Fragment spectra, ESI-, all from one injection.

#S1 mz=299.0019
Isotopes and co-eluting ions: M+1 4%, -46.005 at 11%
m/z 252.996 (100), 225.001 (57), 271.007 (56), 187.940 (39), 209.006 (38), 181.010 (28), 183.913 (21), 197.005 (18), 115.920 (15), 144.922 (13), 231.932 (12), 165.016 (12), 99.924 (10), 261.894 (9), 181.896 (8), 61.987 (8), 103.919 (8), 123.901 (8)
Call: Losses from the precursor: CO to 271.007, CH2O2 to 252.996. Elutes at 3229 s. CE 30.

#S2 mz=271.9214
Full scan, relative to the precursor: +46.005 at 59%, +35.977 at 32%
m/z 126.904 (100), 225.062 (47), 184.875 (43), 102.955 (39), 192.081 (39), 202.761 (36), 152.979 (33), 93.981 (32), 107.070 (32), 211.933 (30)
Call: Reads as inorganic or metal-containing ion. Elutes at 3233 s. CE 30.

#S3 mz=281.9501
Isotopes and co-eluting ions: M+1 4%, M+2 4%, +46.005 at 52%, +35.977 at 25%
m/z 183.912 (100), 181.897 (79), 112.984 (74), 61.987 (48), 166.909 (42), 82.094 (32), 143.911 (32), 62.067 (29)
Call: Reads as inorganic or metal-containing ion. Elutes at 3248 s. CE 30.

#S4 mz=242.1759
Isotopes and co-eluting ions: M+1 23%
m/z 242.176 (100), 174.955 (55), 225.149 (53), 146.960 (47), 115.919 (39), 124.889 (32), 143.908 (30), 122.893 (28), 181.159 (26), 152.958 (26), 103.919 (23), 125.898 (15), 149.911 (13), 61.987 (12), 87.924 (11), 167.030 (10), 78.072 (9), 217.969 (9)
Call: Best ion formula, uncertain: C13H24NO3-. Some main peaks are unassigned, so the spectrum may be mixed. Elutes at 3275 s. CE 30.

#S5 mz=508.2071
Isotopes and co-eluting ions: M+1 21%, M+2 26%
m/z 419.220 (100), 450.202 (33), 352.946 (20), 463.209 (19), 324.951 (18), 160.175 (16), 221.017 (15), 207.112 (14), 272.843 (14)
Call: Ranked ion formulas (unconfirmed): C20H35N3O10P- 0.30. Elutes at 3278 s. CE 30.

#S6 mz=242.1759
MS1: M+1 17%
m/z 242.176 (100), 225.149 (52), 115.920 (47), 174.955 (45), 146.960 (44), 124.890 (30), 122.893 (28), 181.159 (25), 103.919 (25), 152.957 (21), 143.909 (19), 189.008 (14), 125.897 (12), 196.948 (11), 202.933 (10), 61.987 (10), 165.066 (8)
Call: Best ion formula, uncertain: C13H24NO3-. Some main peaks are unassigned, so the spectrum may be mixed. Elutes at 3301 s. CE 30.

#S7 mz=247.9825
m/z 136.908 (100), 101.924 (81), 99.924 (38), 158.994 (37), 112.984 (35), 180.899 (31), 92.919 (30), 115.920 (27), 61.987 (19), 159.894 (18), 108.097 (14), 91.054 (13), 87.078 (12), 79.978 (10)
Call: Reads as inorganic or metal-containing ion. Elutes at 3335 s. CE 30.

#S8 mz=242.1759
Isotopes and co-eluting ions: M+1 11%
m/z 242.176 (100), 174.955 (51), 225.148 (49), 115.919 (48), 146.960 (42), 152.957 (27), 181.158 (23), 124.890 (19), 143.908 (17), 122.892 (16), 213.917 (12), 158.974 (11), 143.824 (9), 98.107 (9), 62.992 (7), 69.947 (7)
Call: Best ion formula, uncertain: C13H24NO3-. Some main peaks are unassigned, so the spectrum may be mixed. Elutes at 3346 s. CE 30.

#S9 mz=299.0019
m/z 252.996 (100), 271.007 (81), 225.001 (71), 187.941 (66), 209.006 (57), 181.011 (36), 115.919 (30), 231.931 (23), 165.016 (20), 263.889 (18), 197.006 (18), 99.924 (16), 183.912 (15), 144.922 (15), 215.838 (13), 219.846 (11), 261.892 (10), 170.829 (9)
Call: Losses from the precursor: CO to 271.007, CH2O2 to 252.996, C2H2O3 to 225.001. Elutes at 3383 s. CE 30.

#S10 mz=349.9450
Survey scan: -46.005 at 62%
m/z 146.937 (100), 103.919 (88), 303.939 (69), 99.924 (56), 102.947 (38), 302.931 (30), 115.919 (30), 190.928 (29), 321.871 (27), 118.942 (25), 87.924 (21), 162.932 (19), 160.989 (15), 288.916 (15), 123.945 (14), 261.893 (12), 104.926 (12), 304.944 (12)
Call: Reads as inorganic or metal-containing ion. Elutes at 3388 s. CE 30.

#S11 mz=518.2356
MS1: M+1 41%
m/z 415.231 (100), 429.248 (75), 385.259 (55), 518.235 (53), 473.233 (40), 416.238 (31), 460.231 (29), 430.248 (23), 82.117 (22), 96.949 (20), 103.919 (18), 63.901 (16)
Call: Ranked ion formulas (unconfirmed): C29H35F3NO2S- 0.20. Elutes at 3404 s. CE 30.

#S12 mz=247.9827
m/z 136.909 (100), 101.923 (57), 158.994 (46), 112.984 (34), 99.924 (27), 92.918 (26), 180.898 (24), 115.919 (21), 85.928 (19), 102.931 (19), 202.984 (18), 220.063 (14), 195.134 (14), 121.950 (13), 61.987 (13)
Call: Reads as inorganic or metal-containing ion. Elutes at 3413 s. CE 30.

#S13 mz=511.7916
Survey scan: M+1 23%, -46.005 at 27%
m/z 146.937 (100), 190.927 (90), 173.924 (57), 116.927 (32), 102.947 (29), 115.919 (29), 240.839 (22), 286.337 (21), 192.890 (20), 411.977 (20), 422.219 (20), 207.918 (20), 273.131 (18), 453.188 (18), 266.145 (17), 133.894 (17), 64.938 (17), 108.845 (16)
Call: Reads as inorganic or metal-containing ion. Elutes at 3432 s. CE 30.

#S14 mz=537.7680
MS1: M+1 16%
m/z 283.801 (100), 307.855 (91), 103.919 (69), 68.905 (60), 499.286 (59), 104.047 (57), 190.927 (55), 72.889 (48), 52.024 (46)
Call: Reads as inorganic or metal-containing ion. Elutes at 3435 s. CE 30.

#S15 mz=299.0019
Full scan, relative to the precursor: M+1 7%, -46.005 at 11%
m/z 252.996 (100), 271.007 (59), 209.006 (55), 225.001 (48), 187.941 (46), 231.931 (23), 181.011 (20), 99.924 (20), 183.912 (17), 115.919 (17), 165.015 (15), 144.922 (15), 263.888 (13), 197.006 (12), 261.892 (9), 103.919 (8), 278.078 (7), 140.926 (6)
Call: Losses from the precursor: CO to 271.007, CH2O2 to 252.996, C2H2O3 to 225.001. Elutes at 3453 s. CE 30.

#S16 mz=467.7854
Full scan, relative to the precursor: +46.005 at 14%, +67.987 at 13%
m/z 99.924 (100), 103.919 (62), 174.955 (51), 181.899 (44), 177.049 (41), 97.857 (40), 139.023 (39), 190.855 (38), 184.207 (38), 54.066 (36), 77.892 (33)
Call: Reads as inorganic or metal-containing ion. Elutes at 3455 s. CE 30.

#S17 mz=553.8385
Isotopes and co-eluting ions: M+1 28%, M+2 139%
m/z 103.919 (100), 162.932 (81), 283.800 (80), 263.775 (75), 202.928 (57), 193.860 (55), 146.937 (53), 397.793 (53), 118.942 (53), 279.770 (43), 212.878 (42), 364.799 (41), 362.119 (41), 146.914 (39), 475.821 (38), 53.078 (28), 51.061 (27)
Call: Reads as inorganic or metal-containing ion. Elutes at 3463 s. CE 30.

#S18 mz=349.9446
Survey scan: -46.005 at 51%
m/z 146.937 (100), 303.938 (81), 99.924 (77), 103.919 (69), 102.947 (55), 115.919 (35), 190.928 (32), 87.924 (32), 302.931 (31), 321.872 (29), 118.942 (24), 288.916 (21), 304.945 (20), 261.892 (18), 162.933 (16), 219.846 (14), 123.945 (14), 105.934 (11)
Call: Reads as inorganic or metal-containing ion. Elutes at 3479 s. CE 30.

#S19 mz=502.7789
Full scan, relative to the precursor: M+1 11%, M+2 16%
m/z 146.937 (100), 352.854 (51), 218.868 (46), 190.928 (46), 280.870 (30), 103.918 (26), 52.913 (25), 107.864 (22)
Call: Reads as inorganic or metal-containing ion. Elutes at 3481 s. CE 30.

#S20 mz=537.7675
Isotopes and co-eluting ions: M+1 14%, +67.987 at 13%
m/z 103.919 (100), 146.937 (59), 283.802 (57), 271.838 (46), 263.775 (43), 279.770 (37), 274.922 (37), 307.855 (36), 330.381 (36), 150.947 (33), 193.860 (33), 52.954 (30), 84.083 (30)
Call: Reads as inorganic or metal-containing ion. Elutes at 3482 s. CE 30.

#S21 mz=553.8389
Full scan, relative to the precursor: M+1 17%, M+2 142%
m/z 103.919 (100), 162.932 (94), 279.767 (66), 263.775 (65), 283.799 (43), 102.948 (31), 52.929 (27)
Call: Reads as inorganic or metal-containing ion. Elutes at 3484 s. CE 30.

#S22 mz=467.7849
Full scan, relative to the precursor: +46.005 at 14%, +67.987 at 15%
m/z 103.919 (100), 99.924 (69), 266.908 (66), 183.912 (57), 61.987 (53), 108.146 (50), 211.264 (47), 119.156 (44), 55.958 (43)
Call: Reads as inorganic or metal-containing ion. Elutes at 3489 s. CE 30.

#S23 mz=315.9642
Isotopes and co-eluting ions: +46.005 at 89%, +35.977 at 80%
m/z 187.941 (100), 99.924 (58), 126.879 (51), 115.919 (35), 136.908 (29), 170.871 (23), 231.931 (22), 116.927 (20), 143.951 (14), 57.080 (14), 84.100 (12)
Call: Reads as inorganic or metal-containing ion. Elutes at 3501 s. CE 30.

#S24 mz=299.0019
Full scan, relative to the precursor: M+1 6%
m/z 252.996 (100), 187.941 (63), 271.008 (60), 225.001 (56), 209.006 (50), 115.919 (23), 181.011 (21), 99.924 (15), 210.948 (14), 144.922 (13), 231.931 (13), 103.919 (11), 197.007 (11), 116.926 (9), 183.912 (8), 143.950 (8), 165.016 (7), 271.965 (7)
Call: Losses from the precursor: CO to 271.008, C2H2O3 to 225.001. Elutes at 3519 s. CE 30.

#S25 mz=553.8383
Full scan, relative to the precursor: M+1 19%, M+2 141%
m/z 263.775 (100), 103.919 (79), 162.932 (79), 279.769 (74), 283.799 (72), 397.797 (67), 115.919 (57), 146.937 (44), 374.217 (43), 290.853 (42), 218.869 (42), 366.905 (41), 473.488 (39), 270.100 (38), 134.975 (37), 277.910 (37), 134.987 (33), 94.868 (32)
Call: Reads as inorganic or metal-containing ion. Elutes at 3524 s. CE 30.

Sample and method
Species named by the depositors: Reticulitermes speratus
MS platform: Q Exactive
Sample metadata: sex: male; isolate: PKMC_MT552; organism: Reticulitermes speratus; tissue: Primary king midgut content
Repository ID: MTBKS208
